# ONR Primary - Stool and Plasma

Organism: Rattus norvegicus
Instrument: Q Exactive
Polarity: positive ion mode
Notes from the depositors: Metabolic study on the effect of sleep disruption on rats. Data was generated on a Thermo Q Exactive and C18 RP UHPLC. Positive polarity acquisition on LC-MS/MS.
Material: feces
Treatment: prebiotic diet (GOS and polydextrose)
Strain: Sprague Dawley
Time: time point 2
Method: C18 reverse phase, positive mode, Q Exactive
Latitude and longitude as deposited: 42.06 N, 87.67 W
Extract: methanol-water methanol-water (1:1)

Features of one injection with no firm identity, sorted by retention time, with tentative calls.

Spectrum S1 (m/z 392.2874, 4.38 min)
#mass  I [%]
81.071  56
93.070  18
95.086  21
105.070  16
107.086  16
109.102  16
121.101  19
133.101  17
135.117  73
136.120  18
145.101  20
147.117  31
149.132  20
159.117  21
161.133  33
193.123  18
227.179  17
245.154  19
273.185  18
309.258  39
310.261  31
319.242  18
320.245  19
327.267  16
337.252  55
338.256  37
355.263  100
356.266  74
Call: Likely 12-Ketolithocholic acid, CC(CCC(=O)O)C1CCC2C3CCC4CC(O)CCC4(C)C3CC(=O)C12C or a close isomer (C24H38O4, [M+H]+). Class: Steroids and steroid derivatives. The selected precursor is its M+1 isotope peak.

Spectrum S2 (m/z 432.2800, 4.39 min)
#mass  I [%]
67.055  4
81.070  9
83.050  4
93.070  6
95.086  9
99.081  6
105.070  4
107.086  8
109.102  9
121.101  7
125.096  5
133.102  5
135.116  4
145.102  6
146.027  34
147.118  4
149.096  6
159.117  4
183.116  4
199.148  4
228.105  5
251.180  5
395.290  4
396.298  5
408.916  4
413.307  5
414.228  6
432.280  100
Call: C24H40NaO5+; most likely C24H40O5 as [M+Na]+. No structure assigned. The selected precursor is its M+1 isotope peak.

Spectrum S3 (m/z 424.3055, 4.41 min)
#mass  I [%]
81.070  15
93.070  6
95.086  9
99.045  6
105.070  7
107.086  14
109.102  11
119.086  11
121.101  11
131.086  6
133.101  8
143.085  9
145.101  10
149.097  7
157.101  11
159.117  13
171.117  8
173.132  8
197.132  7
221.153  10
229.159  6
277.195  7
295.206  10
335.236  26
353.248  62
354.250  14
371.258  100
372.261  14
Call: Likely 3-Dehydrocholic acid, CC(CCC(=O)O)C1CCC2C3C(O)CC4CC(=O)CCC4(C)C3CC(O)C12C or a close isomer (C24H38O5, [M+NH4]+).
Possible structures for C24H38O5 [M+NH4]+ (probability): 37% 3-Dehydrocholic acid, CC(CCC(=O)O)C1CCC2C3C(O)CC4CC(=O)CCC4(C)C3CC(O)C12C | 9% 6beta,12alpha-Dihydroxy-3-oxo-5beta-cholan-24-oic Acid, CC(CCC(=O)O)C1CCC2C3CC(O)C4CC(=O)CCC4(C)C3CC(O)C12C | 4% CC(CCC(=O)O)C1CCC2C3C(O)CC4CC(O)CCC4(C)C3C(=O)CC12C | 4% CC(CCC(=O)O)C1CCC2C3OC(=O)CC4CC(O)CCC4(C)C3CCC12C | 4% CC(CCC(=O)O)C1CCC2C3CCC4CC(O)CC(=O)C4(C)C3CC(O)C12C | 42% something else
Peak formulas, by exact mass: m/z 371.258 C24H35O3+ loss of 2 H2O + NH3 | m/z 353.248 C24H33O2+ loss of H9NO3 | m/z 295.206 C21H27O+ | m/z 277.195 C21H25+ | m/z 229.159 C16H21O+ | m/z 221.153 C14H21O2+ | m/z 197.132 C15H17+ | m/z 173.132 C13H17+ | m/z 171.117 C13H15+ | m/z 159.117 C12H15+ | m/z 157.101 C12H13+ | m/z 149.097 C10H13O+ | m/z 145.101 C11H13+ | m/z 143.085 C11H11+ | m/z 133.101 C10H13+ | m/z 131.086 C10H11+ | m/z 121.101 C9H13+ | m/z 119.086 C9H11+ | m/z 109.102 C8H13+ | m/z 107.086 C8H11+ | m/z 105.070 C8H9+ | m/z 99.045 C5H7O2+ | m/z 95.086 C7H11+ | m/z 93.070 C7H9+ | m/z 81.070 C6H9+

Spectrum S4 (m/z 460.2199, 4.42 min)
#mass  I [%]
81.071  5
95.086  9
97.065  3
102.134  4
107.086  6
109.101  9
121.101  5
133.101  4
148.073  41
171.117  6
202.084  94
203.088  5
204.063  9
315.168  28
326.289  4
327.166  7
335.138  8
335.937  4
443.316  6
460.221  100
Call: Ion formula probably C25H31N3NaO4+. This ion alone may not settle the call.
Peak formulas, by exact mass: m/z 460.221 C25H31N3NaO4+ precursor | m/z 335.138 C18H20N2NaO3+ | m/z 315.168 C16H24N2NaO3+ | m/z 204.063 C9H11NNaO3+ | m/z 202.084 C10H13NNaO2+ | m/z 171.117 C13H15+ | m/z 148.073 C7H11NNaO+ | m/z 121.101 C9H13+ | m/z 109.101 C8H13+ | m/z 107.086 C8H11+ | m/z 95.086 C7H11+ | m/z 81.071 C6H9+

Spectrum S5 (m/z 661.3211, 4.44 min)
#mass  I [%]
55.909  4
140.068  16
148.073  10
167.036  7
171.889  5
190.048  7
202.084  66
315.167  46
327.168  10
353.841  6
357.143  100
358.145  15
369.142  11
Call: C34H46N4NaO8+; most likely C34H46N4O8 as [M+Na]+. No structure assigned.
Peak formulas, by exact mass: m/z 357.143 C17H22N2NaO5+ | m/z 327.168 C17H24N2NaO3+ | m/z 202.084 C10H13NNaO2+ | m/z 148.073 C7H11NNaO+ | m/z 140.068 C5H11NNaO2+

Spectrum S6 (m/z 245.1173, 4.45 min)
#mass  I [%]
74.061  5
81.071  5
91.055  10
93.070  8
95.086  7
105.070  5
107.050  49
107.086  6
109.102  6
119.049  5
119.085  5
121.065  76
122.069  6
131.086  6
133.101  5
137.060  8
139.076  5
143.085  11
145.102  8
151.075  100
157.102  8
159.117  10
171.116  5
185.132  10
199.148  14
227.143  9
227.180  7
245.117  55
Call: Likely Batatasin IV, COc1cc(O)cc(CCc2ccccc2O)c1 or a close isomer (C15H16O3, [M+H]+). Class: Stilbenes.
Possible structures for C15H16O3 [M+H]+ (probability): 40% Batatasin IV, COc1cc(O)cc(CCc2ccccc2O)c1 | 23% COc1cc(O)cc(CCc2ccc(O)cc2)c1 | 9% batatasin III, COc1cc(O)cc(CCc2cccc(O)c2)c1 | 28% something else
Peak formulas, by exact mass: m/z 245.117 C15H17O3+ precursor | m/z 171.116 C13H15+ loss of C2H2O3 | m/z 159.117 C12H15+ loss of C3H2O3 | m/z 157.102 C12H13+ loss of C3H4O3 | m/z 151.075 C9H11O2+ loss of C6H6O | m/z 145.102 C11H13+ | m/z 143.085 C11H11+ | m/z 139.076 C8H11O2+ | m/z 137.060 C8H9O2+ | m/z 133.101 C10H13+ | m/z 131.086 C10H11+ | m/z 121.065 C8H9O+ | m/z 119.085 C9H11+ | m/z 119.049 C8H7O+ | m/z 109.102 C8H13+ | m/z 107.086 C8H11+ | m/z 107.050 C7H7O+ | m/z 105.070 C8H9+ | m/z 95.086 C7H11+ | m/z 93.070 C7H9+ | m/z 91.055 C7H7+ | m/z 81.071 C6H9+

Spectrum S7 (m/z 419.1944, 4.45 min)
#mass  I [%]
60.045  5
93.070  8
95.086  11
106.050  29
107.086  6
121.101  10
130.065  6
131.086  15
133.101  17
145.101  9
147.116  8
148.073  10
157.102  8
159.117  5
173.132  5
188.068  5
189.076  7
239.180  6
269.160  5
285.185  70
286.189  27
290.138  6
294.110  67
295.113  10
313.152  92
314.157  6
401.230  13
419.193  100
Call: C23H28N2NaO4+; most likely C23H28N2O4 as [M+Na]+. No structure assigned. This scan alone may not settle the call.
Peak formulas, by exact mass: m/z 419.193 C23H28N2NaO4+ precursor | m/z 313.152 C16H22N2NaO3+ | m/z 294.110 C16H17NNaO3+ | m/z 290.138 C16H20NO4+ | m/z 285.185 C19H25O2+ | m/z 239.180 C18H23+ | m/z 188.068 C9H11NNaO2+ | m/z 173.132 C13H17+ | m/z 159.117 C12H15+ | m/z 157.102 C12H13+ | m/z 148.073 C7H11NNaO+ | m/z 147.116 C11H15+ | m/z 145.101 C11H13+ | m/z 133.101 C10H13+ | m/z 131.086 C10H11+ | m/z 130.065 C9H8N+ | m/z 121.101 C9H13+ | m/z 107.086 C8H11+ | m/z 106.050 C3H8NO3+ | m/z 95.086 C7H11+ | m/z 93.070 C7H9+ | m/z 60.045 C2H6NO+

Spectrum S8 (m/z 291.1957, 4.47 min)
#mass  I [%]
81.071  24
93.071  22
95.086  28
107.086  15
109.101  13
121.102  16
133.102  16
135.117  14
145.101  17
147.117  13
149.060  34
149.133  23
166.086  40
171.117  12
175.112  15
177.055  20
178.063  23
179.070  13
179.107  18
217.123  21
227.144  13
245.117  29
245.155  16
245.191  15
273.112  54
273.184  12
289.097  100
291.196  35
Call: Composition C18H27O3+; not identified further.
Peak formulas, by exact mass: m/z 291.196 C18H27O3+ precursor | m/z 273.184 C18H25O2+ loss of H2O | m/z 245.191 C17H25O+ loss of CH2O2 | m/z 245.155 C16H21O2+ loss of C2H6O | m/z 227.144 C16H19O+ loss of C2H8O2 | m/z 217.123 C14H17O2+ loss of C4H10O | m/z 179.107 C11H15O2+ | m/z 179.070 C10H11O3+ | m/z 178.063 C10H10O3+• | m/z 177.055 C10H9O3+ | m/z 175.112 C12H15O+ | m/z 171.117 C13H15+ | m/z 149.133 C11H17+ | m/z 149.060 C9H9O2+ | m/z 147.117 C11H15+ | m/z 145.101 C11H13+ | m/z 135.117 C10H15+ | m/z 133.102 C10H13+ | m/z 121.102 C9H13+ | m/z 109.101 C8H13+ | m/z 107.086 C8H11+ | m/z 95.086 C7H11+ | m/z 93.071 C7H9+ | m/z 81.071 C6H9+

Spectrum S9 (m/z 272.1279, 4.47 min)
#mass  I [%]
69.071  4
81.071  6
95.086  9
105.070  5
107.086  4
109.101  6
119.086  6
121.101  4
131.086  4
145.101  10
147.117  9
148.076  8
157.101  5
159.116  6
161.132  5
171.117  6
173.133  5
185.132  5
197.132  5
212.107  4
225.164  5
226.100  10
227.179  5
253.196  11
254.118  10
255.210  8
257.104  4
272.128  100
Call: Composition C16H18NO3+; not identified further.
Peak formulas, by exact mass: m/z 272.128 C16H18NO3+ precursor | m/z 257.104 C15H15NO3+• | m/z 254.118 C16H16NO2+ loss of H2O | m/z 226.100 C15H14O2+• | m/z 212.107 C14H14NO+ loss of C2H4O2 | m/z 197.132 C15H17+ loss of CHNO3 | m/z 185.132 C14H17+ loss of C2HNO3 | m/z 173.133 C13H17+ loss of C3HNO3 | m/z 171.117 C13H15+ | m/z 159.116 C12H15+ | m/z 157.101 C12H13+ | m/z 148.076 C9H10NO+ | m/z 147.117 C11H15+ | m/z 145.101 C11H13+ | m/z 131.086 C10H11+ | m/z 121.101 C9H13+ | m/z 119.086 C9H11+ | m/z 109.101 C8H13+ | m/z 107.086 C8H11+ | m/z 105.070 C8H9+ | m/z 95.086 C7H11+ | m/z 81.071 C6H9+ | m/z 69.071 C5H9+

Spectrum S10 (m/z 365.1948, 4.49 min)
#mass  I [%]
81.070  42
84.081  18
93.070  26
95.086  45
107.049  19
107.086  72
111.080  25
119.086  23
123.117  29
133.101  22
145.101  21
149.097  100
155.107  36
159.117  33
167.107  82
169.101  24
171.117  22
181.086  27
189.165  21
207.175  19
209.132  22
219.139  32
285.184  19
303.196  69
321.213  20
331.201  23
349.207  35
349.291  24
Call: By mass alone: 171.117 C13H15+, 169.101 C13H13+, 159.117 C12H15+, 155.107 C9H15O2+, 149.097 C10H13O+, 145.101 C11H13+, 133.101 C10H13+, 123.117 C9H15+, 119.086 C9H11+, 111.080 C7H11O+, 107.086 C8H11+, 107.049 C7H7O+, 95.086 C7H11+, 93.070 C7H9+, 84.081 C5H10N+, 81.070 C6H9+. No confident formula. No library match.

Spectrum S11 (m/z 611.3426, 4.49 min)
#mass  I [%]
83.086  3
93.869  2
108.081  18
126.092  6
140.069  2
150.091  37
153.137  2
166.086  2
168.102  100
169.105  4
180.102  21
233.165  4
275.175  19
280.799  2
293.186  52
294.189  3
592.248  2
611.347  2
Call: Ion formula probably C33H47N4O7+.
Peak formulas, by exact mass: m/z 611.347 C33H47N4O7+ precursor | m/z 293.186 C16H25N2O3+ | m/z 275.175 C16H23N2O2+ | m/z 180.102 C10H14NO2+ | m/z 168.102 C9H14NO2+ | m/z 150.091 C9H12NO+ | m/z 126.092 C7H12NO+ | m/z 108.081 C7H10N+

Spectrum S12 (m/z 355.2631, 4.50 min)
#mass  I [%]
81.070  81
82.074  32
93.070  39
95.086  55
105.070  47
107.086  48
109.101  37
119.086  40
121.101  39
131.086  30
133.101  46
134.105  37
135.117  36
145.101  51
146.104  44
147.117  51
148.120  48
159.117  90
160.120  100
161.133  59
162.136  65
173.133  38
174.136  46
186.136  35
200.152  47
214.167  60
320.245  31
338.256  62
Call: Ion formula probably C24H35O2+.
Peak formulas, by exact mass: m/z 173.133 C13H17+ | m/z 161.133 C12H17+ | m/z 159.117 C12H15+ | m/z 147.117 C11H15+ | m/z 145.101 C11H13+ | m/z 135.117 C10H15+ | m/z 133.101 C10H13+ | m/z 131.086 C10H11+ | m/z 121.101 C9H13+ | m/z 119.086 C9H11+ | m/z 109.101 C8H13+ | m/z 107.086 C8H11+ | m/z 105.070 C8H9+ | m/z 95.086 C7H11+ | m/z 93.070 C7H9+ | m/z 81.070 C6H9+

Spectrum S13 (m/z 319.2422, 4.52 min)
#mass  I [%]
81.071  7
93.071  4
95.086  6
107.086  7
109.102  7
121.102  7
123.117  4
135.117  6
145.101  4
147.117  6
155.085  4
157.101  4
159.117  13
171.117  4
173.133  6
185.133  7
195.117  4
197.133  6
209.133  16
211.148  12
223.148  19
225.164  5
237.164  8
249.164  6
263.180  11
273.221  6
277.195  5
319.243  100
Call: Ion formula probably C24H31+. This scan alone may not settle the call.
Peak formulas, by exact mass: m/z 319.243 C24H31+ precursor | m/z 277.195 C21H25+ loss of C3H6 | m/z 263.180 C20H23+ loss of C4H8 | m/z 249.164 C19H21+ loss of C5H10 | m/z 237.164 C18H21+ loss of C6H10 | m/z 225.164 C17H21+ loss of C7H10 | m/z 223.148 C17H19+ loss of C7H12 | m/z 211.148 C16H19+ | m/z 209.133 C16H17+ | m/z 197.133 C15H17+ | m/z 195.117 C15H15+ | m/z 185.133 C14H17+ | m/z 173.133 C13H17+ | m/z 171.117 C13H15+ | m/z 159.117 C12H15+ | m/z 157.101 C12H13+ | m/z 155.085 C12H11+ | m/z 147.117 C11H15+ | m/z 145.101 C11H13+ | m/z 135.117 C10H15+ | m/z 123.117 C9H15+ | m/z 121.102 C9H13+ | m/z 109.102 C8H13+ | m/z 107.086 C8H11+ | m/z 95.086 C7H11+ | m/z 93.071 C7H9+ | m/z 81.071 C6H9+

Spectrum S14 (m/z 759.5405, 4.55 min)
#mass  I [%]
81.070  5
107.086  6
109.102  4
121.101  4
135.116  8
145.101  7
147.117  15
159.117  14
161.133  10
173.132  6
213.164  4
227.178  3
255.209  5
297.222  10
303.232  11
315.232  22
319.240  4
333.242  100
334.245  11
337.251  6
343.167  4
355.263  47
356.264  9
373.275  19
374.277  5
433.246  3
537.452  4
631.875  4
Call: By mass alone: 173.132 C13H17+, 161.133 C12H17+, 159.117 C12H15+, 147.117 C11H15+, 145.101 C11H13+, 107.086 C8H11+. No confident formula. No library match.

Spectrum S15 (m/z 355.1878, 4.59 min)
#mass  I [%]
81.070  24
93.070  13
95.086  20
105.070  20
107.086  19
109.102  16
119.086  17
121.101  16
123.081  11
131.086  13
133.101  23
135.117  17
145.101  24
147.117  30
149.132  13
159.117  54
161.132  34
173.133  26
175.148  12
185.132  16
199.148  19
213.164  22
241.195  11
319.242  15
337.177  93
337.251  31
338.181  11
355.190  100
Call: C20H28NaO4+; most likely C20H28O4 as [M+Na]+. No structure assigned.
Peak formulas, by exact mass: m/z 355.190 C20H28NaO4+ precursor | m/z 337.177 C20H26NaO3+ loss of H2O | m/z 241.195 C18H25+ | m/z 213.164 C16H21+ | m/z 199.148 C15H19+ | m/z 185.132 C14H17+ | m/z 175.148 C13H19+ | m/z 173.133 C13H17+ | m/z 161.132 C12H17+ | m/z 159.117 C12H15+ | m/z 149.132 C11H17+ | m/z 147.117 C11H15+ | m/z 145.101 C11H13+ | m/z 135.117 C10H15+ | m/z 133.101 C10H13+ | m/z 131.086 C10H11+ | m/z 123.081 C8H11O+ | m/z 121.101 C9H13+ | m/z 119.086 C9H11+ | m/z 109.102 C8H13+ | m/z 107.086 C8H11+ | m/z 105.070 C8H9+ | m/z 95.086 C7H11+ | m/z 93.070 C7H9+ | m/z 81.070 C6H9+

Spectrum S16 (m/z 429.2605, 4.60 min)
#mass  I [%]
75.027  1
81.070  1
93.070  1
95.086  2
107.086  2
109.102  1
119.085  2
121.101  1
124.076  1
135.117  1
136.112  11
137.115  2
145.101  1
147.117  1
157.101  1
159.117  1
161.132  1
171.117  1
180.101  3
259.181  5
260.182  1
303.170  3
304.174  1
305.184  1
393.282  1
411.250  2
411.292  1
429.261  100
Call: Ion formula probably C24H38NaO5+. This scan alone may not settle the call.

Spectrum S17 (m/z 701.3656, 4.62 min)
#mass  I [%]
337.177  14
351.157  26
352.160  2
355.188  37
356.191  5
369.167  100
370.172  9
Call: Ion formula probably C40H54NaO9+.
Peak formulas, by exact mass: m/z 369.167 C20H26NaO5+ | m/z 355.188 C20H28NaO4+ | m/z 351.157 C20H24NaO4+

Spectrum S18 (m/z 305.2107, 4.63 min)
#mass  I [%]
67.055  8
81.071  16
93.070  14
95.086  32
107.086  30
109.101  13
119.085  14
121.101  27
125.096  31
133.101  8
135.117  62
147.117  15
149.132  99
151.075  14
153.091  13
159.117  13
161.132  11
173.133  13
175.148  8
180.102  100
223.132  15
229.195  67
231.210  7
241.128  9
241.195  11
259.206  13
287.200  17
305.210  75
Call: Composition C19H29O3+; not identified further.
Peak formulas, by exact mass: m/z 305.210 C19H29O3+ precursor | m/z 287.200 C19H27O2+ loss of H2O | m/z 259.206 C18H27O+ loss of CH2O2 | m/z 241.195 C18H25+ loss of CH2O2 + H2O | m/z 231.210 C17H27+ loss of C2H2O3 | m/z 229.195 C17H25+ loss of C2H4O3 | m/z 175.148 C13H19+ | m/z 173.133 C13H17+ | m/z 161.132 C12H17+ | m/z 159.117 C12H15+ | m/z 153.091 C9H13O2+ | m/z 151.075 C9H11O2+ | m/z 149.132 C11H17+ | m/z 147.117 C11H15+ | m/z 135.117 C10H15+ | m/z 133.101 C10H13+ | m/z 125.096 C8H13O+ | m/z 121.101 C9H13+ | m/z 119.085 C9H11+ | m/z 109.101 C8H13+ | m/z 107.086 C8H11+ | m/z 95.086 C7H11+ | m/z 93.070 C7H9+ | m/z 81.071 C6H9+ | m/z 67.055 C5H7+

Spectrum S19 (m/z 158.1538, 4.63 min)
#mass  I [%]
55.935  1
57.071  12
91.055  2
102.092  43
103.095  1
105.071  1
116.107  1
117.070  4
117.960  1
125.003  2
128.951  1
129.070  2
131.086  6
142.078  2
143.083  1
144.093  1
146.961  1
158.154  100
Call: C9H20NO+; most likely C9H19NO as [M+H]+. No structure assigned. This scan alone may not settle the call.
Peak formulas, by exact mass: m/z 158.154 C9H20NO+ precursor | m/z 102.092 C5H12NO+ loss of C4H8 | m/z 57.071 C4H9+
